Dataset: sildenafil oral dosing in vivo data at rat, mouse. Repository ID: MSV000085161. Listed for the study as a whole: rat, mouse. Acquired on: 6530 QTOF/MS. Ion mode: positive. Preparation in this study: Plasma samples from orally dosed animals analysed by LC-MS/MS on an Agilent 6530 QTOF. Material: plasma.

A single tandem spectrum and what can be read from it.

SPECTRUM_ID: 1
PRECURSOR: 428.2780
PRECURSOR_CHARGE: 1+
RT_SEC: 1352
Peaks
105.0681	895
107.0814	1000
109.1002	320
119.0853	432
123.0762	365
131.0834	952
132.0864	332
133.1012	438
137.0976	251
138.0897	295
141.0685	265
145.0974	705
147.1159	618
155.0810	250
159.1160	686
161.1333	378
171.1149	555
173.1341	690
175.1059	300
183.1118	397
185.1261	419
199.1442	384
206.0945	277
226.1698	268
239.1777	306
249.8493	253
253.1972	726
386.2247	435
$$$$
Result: Small ions: 159.1160 C12H15+, 147.1159 C11H15+, 133.1012 C10H13+, 119.0853 C9H11+, 109.1002 C8H13+, 107.0814 C3H11N2O2+. No confident formula. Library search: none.
